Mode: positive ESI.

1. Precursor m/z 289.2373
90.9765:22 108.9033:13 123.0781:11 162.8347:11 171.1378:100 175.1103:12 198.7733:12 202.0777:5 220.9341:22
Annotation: Ion C16H33O4+, likely [M+H]+ of C16H32O4; structure open. Much of the strong signal is not assigned to this ion. RT 0.1 min.

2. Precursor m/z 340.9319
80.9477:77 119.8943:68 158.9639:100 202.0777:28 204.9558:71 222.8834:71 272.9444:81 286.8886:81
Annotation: Likely inorganic or metal-containing ion. (p = 0.65). RT 0.2 min.

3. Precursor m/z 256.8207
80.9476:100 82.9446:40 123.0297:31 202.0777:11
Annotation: Likely inorganic or metal-containing ion. (p = 0.65). RT 0.2 min.

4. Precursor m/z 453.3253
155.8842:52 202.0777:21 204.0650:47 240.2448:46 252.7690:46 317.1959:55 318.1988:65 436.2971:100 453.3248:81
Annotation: Best ion formula, uncertain: C22H46NO8+. The selected precursor is its M+1 isotope peak. RT 0.4 min.

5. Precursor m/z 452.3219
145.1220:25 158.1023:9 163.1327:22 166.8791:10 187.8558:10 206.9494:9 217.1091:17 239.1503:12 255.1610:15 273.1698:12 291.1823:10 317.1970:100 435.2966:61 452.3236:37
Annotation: Low-mass fragments fit 163.1327 C8H19O3+, 145.1220 C8H17O2+. RT 0.4 min.

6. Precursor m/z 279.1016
65.9501:18 80.9476:100 121.0870:16 149.0242:24 164.9206:29 167.0853:69[C13H11+] 179.0862:31[C14H11+] 195.0807:46[C14H11O+ loss of C4H4O2] 202.0777:6 223.0756:78[C15H11O2+ loss of C3H4O]
Annotation: Best ion formula, uncertain: C18H15O3+. The call may need more than this one scan. (p = 0.84). RT 0.4 min.
Ranked candidates for C18H14O3 [M+H]+: 0.23 2-ethoxy-3-phenylnaphthalene-1,4-dione, CCOC1=C(c2ccccc2)C(=O)c2ccccc2C1=O; 0.77 none of these

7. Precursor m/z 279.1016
80.9475:100 85.8721:16 149.0226:16[C8H5O3+] 167.0853:49[C13H11+] 182.1996:17 195.0803:65[C14H11O+ loss of C4H4O2] 202.0777:5 223.0752:70[C15H11O2+ loss of C3H4O] 225.0708:16
Annotation: Best ion formula, uncertain: C18H15O3+. (p = 0.57). RT 0.8 min.

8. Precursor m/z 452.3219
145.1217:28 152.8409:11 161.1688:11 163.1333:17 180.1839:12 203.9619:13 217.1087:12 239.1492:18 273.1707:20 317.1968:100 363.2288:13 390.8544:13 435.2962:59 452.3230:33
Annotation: Best ion formula, uncertain: C22H46NO8+. Much of the strong signal is not assigned to this ion. RT 0.9 min.

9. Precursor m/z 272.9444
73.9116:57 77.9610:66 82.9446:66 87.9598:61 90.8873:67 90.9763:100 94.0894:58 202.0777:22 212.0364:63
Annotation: Likely inorganic or metal-containing ion. (p = 0.65). RT 0.9 min.

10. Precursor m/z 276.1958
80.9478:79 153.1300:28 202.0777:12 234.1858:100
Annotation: Composition C17H26NO2+; not identified further. Much of the strong signal is not assigned to this ion. RT 1.1 min.

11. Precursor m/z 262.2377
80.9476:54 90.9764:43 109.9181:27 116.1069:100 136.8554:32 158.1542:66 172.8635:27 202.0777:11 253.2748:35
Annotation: Best ion formula, uncertain: C14H32NO3+. Much of the strong signal is not assigned to this ion. RT 1.1 min.

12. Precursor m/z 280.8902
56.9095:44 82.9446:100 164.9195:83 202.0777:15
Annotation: Likely inorganic or metal-containing ion. (p = 0.65). RT 1.2 min.

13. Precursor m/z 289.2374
75.8972:12 171.1377:100[C10H19O2+] 202.0777:4
Annotation: Ion C16H33O4+, likely [M+H]+ of C16H32O4; structure open. (p = 0.87). RT 1.4 min.
Ranked candidates for C16H32O4 [M+H]+: 0.07 2-(2-butoxyethoxy)ethyl 2-ethyl-4-methylpentanoate, CCCCOCCOCCOC(=O)C(CC)CC(C)C; 0.04 2-(2-butoxyethoxy)ethyl octanoate, CCCCCCCC(=O)OCCOCCOCCCC; 0.89 none of these

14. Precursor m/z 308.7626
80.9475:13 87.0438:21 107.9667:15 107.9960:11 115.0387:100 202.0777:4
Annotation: Low-mass fragments fit 87.0438 C4H7O2+. RT 1.4 min.

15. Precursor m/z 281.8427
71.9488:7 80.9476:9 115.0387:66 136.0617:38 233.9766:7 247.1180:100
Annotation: No annotation. RT 1.4 min.

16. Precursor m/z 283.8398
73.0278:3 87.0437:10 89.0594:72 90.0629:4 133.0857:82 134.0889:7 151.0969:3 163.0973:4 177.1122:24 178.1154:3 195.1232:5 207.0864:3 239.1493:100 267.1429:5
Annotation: Unassigned. RT 1.4 min.

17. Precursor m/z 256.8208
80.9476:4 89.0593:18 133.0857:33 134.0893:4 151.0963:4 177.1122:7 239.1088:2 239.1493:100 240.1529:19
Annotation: Unknown. RT 1.4 min.

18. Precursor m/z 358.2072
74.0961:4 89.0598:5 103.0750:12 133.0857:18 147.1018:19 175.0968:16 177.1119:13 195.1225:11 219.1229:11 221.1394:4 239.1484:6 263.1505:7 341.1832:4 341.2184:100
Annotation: Low-mass fragments fit 147.1018 C7H15O3+, 133.0857 C6H13O3+, 103.0750 C5H11O2+. RT 1.4 min.

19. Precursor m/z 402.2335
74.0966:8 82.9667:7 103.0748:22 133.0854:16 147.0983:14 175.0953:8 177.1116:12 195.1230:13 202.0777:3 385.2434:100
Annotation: Low-mass fragments fit 133.0854 C6H13O3+, 103.0748 C5H11O2+, 74.0966 C4H12N+. RT 1.4 min.

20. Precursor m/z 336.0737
74.0964:13[C4H12N+] 80.9474:15 91.0740:9 180.9897:9 186.0391:56[C6H5N5NaO+] 196.7731:9 202.0777:3 229.9415:10 276.7783:9 311.2347:11 336.0740:100[precursor]
Annotation: [M+Na]+ of C11H15N5O4S; best candidate, uncertain: 5'-Deoxy-5'-(methylsulfinyl)adenosine, C[S+]([O-])CC1OC(n2cnc3c(N)ncnc32)C(O)C1O. Likely class: 5'-deoxyribonucleosides. Another ion of the same compound would help confirm this. (p = 0.67). RT 1.5 min.

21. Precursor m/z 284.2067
80.9476:6 87.0438:5[C4H7O2+] 89.0593:15[C4H9O2+] 90.0628:3 133.0858:24[C6H13O3+] 134.0893:3 177.1124:6 224.8195:3 239.1493:100[C10H23O6+ loss of C2H7N] 267.1452:3 267.1784:5 284.2076:6[precursor]
Annotation: [M+NH4]+ of C12H26O6; best candidate, uncertain: 3,6,9,12,15-Pentaoxaheptadecan-1-ol, CCOCCOCCOCCOCCOCCO. (p = 0.52). RT 1.5 min.
Ranked candidates for C12H26O6 [M+NH4]+: 0.52 3,6,9,12,15-Pentaoxaheptadecan-1-ol, CCOCCOCCOCCOCCOCCO; 0.48 none of these

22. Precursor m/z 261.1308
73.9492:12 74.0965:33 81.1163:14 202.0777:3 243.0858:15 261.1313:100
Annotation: Composition C10H22NaO6+; not identified further. Another ion of the same compound would help confirm this. RT 1.5 min.

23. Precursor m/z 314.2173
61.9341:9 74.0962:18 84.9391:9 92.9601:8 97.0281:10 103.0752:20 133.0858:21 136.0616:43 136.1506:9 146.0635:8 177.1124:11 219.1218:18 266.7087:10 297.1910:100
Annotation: Precursor loses NH3 to 297.1910. Low-mass fragments fit 103.0752 C5H11O2+, 97.0281 C5H5O2+, 74.0962 C4H12N+. RT 1.5 min.

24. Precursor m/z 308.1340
61.0156:23 76.9120:24 91.8901:25 110.0420:23 115.0388:100[C5H7O3+] 202.0777:10 229.2536:25 278.7368:26 308.1322:49[precursor]
Annotation: Composition C12H22NO8+; not identified further. A better scan would help confirm this. (p = 0.95). RT 1.5 min.

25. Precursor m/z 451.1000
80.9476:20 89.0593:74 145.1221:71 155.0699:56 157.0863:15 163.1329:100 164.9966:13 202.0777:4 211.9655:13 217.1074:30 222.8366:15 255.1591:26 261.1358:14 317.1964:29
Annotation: Low-mass fragments fit 163.1329 C8H19O3+, 155.0699 C8H11O3+, 145.1221 C8H17O2+, 89.0593 C4H9O2+. RT 1.6 min.

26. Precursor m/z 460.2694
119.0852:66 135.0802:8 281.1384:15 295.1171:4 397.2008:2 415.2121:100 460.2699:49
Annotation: Best ion formula, uncertain: C26H38NO6+. RT 1.7 min.

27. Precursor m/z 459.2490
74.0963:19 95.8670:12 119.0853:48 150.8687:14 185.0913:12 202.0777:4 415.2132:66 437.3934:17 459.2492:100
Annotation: Low-mass fragments fit 119.0853 C9H11+, 74.0963 C4H12N+. RT 1.7 min.

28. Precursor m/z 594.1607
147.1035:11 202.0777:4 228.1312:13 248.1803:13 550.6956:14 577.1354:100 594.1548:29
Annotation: Formula candidates: C25H31F3NO10S+ (86% of fragment height). RT 1.8 min.

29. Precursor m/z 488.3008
74.0961:100[C4H12N+] 74.1010:13 75.0994:11 159.9755:6 164.9580:6 202.0777:2 258.8000:6 384.8423:6
Annotation: Best ion formula, uncertain: C28H42NO6+. (p = 0.83). RT 1.8 min.

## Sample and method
MS platform: Orbitrap ID-X
Study design: Lipidomics of the yeast Komagataella phaffii by reverse-phase LC-MS/MS and MSn on an Orbitrap ID-X. The data set serves lipid annotation using MS3 fragmentation; no experimental groups are compared.
Sample metadata: run type: pooled QC; method: reverse phase, positive mode, MS/MS without DDA, Orbitrap ID-X
Title: Komagataella phaffii lipids RP IDX
Keywords: yeast, RP, lipids
